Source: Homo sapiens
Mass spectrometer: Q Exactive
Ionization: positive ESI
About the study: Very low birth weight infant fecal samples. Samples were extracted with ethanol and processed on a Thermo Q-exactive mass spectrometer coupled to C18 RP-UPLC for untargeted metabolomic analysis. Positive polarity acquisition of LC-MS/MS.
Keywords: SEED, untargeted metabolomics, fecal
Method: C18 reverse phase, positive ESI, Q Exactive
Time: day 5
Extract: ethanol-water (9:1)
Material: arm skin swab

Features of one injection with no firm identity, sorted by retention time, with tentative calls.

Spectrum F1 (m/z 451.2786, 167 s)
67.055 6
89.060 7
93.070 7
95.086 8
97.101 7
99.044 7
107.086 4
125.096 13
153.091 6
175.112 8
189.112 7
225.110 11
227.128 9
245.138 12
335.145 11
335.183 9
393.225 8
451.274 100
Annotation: By mass alone: 107.086 C8H11+, 97.101 C7H13+, 95.086 C7H11+, 93.070 C7H9+, 89.060 C4H9O2+, 67.055 C5H7+.

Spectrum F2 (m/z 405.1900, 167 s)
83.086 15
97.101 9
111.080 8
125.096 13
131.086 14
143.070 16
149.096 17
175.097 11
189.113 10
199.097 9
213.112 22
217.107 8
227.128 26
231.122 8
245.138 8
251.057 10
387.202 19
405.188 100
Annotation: Best ion formula, uncertain: C22H29O7+. A better scan would help confirm this.
Peaks: 83.086 C6H11+ | 97.101 C7H13+ | 111.080 C7H11O+ | 125.096 C8H13O+ | 131.086 C10H11+ | 143.070 C7H11O3+ | 149.096 C10H13O+ | 175.097 C8H15O4+ | 189.113 C9H17O4+ | 199.097 C10H15O4+ | 213.112 C11H17O4+ | 217.107 C10H17O5+ | 227.128 C12H19O4+ | 231.122 C11H19O5+ | 245.138 C12H21O5+ | 251.057 C12H11O6+ | 405.188 precursor

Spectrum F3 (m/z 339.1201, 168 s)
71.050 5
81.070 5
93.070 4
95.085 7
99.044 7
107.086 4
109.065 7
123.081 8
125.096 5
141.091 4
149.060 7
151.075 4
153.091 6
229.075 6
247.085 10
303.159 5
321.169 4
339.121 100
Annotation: By mass alone: 107.086 C8H11+, 95.085 C7H11+, 93.070 C7H9+, 81.070 C6H9+. Ranked ion formulas (unconfirmed): C15H19N2O7+ (score 0.09, explains 91%).

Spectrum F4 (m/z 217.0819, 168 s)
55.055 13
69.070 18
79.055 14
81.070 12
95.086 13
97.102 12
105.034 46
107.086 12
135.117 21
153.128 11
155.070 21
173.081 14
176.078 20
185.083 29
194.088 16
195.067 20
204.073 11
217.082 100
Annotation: Best ion formula, uncertain: C8H13N2O5+. The call may need more than this one scan.
Peaks: 55.055 C4H7+ | 69.070 C5H9+ | 79.055 C6H7+ | 81.070 C6H9+ | 95.086 C7H11+ | 97.102 C7H13+ | 105.034 C7H5O+ | 217.082 precursor

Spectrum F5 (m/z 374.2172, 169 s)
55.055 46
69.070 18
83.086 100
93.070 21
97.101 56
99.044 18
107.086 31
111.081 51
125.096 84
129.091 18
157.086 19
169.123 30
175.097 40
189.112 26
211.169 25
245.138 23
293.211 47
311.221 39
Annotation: Best ion formula, uncertain: C18H32NO7+.
Peaks: 55.055 C4H7+ | 69.070 C5H9+ | 83.086 C6H11+ | 93.070 C7H9+ | 97.101 C7H13+ | 99.044 C5H7O2+ | 107.086 C8H11+ | 111.081 C7H11O+ | 125.096 C8H13O+ | 129.091 C7H13O2+ | 157.086 C8H13O3+ | 169.123 C10H17O2+ | 175.097 C8H15O4+ | 189.112 C9H17O4+ | 211.169 C13H23O2+ | 245.138 C12H21O5+

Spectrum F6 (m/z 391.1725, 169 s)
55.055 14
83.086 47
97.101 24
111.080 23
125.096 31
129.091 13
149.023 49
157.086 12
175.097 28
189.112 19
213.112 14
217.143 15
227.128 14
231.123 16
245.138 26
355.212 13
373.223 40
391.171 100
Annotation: Best ion formula, uncertain: C19H28NaO7+. The call may need more than this one scan.
Peaks: 55.055 C4H7+ | 83.086 C6H11+ | 97.101 C7H13+ | 111.080 C7H11O+ | 125.096 C8H13O+ | 129.091 C7H13O2+ | 149.023 C8H5O3+ | 157.086 C8H13O3+ | 175.097 C8H15O4+ | 189.112 C9H17O4+ | 213.112 C11H17O4+ | 217.143 C11H21O4+ | 227.128 C12H19O4+ | 231.123 C11H19O5+ | 245.138 C12H21O5+ | 391.171 precursor

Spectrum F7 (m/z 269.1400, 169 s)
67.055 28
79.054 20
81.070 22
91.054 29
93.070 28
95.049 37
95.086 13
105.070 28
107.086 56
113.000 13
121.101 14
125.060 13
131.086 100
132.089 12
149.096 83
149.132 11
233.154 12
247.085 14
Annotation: Likely formula C14H20O5 ([M+H]+, ion C14H21O5+).
Peaks: 67.055 C5H7+ | 79.054 C6H7+ | 81.070 C6H9+ | 91.054 C7H7+ | 93.070 C7H9+ | 95.049 C6H7O+ | 95.086 C7H11+ | 105.070 C8H9+ | 107.086 C8H11+ | 121.101 C9H13+ | 125.060 C7H9O2+ | 131.086 C10H11+ | 149.096 C10H13O+ | 149.132 C11H17+

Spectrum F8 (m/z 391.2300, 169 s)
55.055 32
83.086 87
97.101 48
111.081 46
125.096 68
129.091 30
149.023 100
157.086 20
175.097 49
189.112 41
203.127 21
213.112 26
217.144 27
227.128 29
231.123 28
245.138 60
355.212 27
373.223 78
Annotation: Best ion formula, uncertain: C19H35O8+.
Peaks: 55.055 C4H7+ | 83.086 C6H11+ | 97.101 C7H13+ | 111.081 C7H11O+ | 125.096 C8H13O+ | 129.091 C7H13O2+ | 149.023 C8H5O3+ | 157.086 C8H13O3+ | 175.097 C8H15O4+ | 189.112 C9H17O4+ | 203.127 C10H19O4+ | 213.112 C11H17O4+ | 217.144 C11H21O4+ | 227.128 C12H19O4+ | 231.123 C11H19O5+ | 245.138 C12H21O5+ | 355.212 C19H31O6+ (loss of 2 H2O) | 373.223 C19H33O7+ (loss of H2O)

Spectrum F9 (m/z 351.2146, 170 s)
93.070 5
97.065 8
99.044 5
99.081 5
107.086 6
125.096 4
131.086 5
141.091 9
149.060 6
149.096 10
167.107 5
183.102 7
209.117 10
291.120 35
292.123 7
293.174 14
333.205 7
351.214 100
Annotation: Best ion formula, uncertain: C20H31O5+. A better scan would help confirm this.
Peaks: 93.070 C7H9+ | 97.065 C6H9O+ | 99.044 C5H7O2+ | 99.081 C6H11O+ | 107.086 C8H11+ | 125.096 C8H13O+ | 131.086 C10H11+ | 141.091 C8H13O2+ | 149.060 C9H9O2+ | 149.096 C10H13O+ | 167.107 C10H15O2+ | 183.102 C10H15O3+ | 209.117 C12H17O3+ | 293.174 C17H25O4+ (loss of C3H6O) | 333.205 C20H29O4+ (loss of H2O) | 351.214 precursor

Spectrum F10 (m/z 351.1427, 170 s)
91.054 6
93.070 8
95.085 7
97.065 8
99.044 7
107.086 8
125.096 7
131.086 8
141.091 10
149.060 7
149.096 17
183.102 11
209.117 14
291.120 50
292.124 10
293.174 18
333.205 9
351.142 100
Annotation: Likely formula C16H24O7 ([M+Na]+, ion C16H24NaO7+).
Peaks: 91.054 C7H7+ | 93.070 C7H9+ | 95.085 C7H11+ | 97.065 C6H9O+ | 99.044 C5H7O2+ | 107.086 C8H11+ | 125.096 C8H13O+ | 131.086 C10H11+ | 141.091 C8H13O2+ | 149.060 C9H9O2+ | 149.096 C10H13O+ | 183.102 C10H15O3+ | 209.117 C12H17O3+ | 291.120 C14H20NaO5+ (loss of C2H4O2) | 351.142 precursor

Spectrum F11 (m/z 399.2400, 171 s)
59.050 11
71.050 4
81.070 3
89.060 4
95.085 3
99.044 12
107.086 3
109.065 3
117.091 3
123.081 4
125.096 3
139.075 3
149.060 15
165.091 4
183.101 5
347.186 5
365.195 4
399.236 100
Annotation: Best ion formula, uncertain: C21H35O7+.
Chance of each structure for C21H34O7 [M+H]+: CCCCOCCOCCOCCOCCOCCOC(=O)c1ccccc1 (0.46) | not listed (0.54)
Peaks: 59.050 C3H7O+ | 71.050 C4H7O+ | 81.070 C6H9+ | 89.060 C4H9O2+ | 95.085 C7H11+ | 99.044 C5H7O2+ | 107.086 C8H11+ | 109.065 C7H9O+ | 117.091 C6H13O2+ | 123.081 C8H11O+ | 125.096 C8H13O+ | 139.075 C8H11O2+ | 149.060 C9H9O2+ | 165.091 C10H13O2+ | 183.101 C10H15O3+ | 347.186 C20H27O5+ (loss of CH8O2) | 365.195 C20H29O6+ (loss of CH6O) | 399.236 precursor

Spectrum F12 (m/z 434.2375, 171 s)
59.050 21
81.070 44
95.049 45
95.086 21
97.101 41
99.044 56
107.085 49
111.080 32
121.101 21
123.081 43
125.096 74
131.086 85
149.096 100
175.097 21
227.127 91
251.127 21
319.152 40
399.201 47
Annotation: Best ion formula, uncertain: C20H36NO9+.
Peaks: 59.050 C3H7O+ | 81.070 C6H9+ | 95.049 C6H7O+ | 95.086 C7H11+ | 97.101 C7H13+ | 99.044 C5H7O2+ | 107.085 C8H11+ | 111.080 C7H11O+ | 121.101 C9H13+ | 123.081 C8H11O+ | 125.096 C8H13O+ | 131.086 C10H11+ | 149.096 C10H13O+ | 175.097 C8H15O4+ | 227.127 C12H19O4+ | 399.201 C20H31O8+ (loss of H2O + NH3)

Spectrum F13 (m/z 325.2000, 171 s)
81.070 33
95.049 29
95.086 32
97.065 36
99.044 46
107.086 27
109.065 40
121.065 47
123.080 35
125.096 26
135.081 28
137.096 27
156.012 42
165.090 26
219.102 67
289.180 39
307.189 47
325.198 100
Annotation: Ion formula C18H29O5+; adduct and structure open.
Peaks: 81.070 C6H9+ | 95.049 C6H7O+ | 95.086 C7H11+ | 97.065 C6H9O+ | 99.044 C5H7O2+ | 107.086 C8H11+ | 109.065 C7H9O+ | 121.065 C8H9O+ | 123.080 C8H11O+ | 125.096 C8H13O+ | 135.081 C9H11O+ | 137.096 C9H13O+ | 165.090 C10H13O2+ | 289.180 C18H25O3+ (loss of 2 H2O) | 307.189 C18H27O4+ (loss of H2O) | 325.198 precursor

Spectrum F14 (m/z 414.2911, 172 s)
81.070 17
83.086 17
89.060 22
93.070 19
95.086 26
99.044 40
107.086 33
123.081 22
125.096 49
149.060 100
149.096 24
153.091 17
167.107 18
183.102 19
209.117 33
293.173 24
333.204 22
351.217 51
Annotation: By mass alone: 107.086 C8H11+, 95.086 C7H11+, 93.070 C7H9+, 89.060 C4H9O2+, 83.086 C6H11+, 81.070 C6H9+.

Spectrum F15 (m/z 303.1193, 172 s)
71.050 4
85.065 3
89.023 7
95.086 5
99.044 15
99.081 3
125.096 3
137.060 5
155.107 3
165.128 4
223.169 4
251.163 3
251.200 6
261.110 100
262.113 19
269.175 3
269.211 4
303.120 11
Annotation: Best ion formula, uncertain: C15H20NaO5+.
Peaks: 89.023 C3H5O3+ | 95.086 C7H11+ | 99.044 C5H7O2+ | 137.060 C8H9O2+ | 261.110 C13H18NaO4+ (loss of C2H2O) | 303.120 precursor
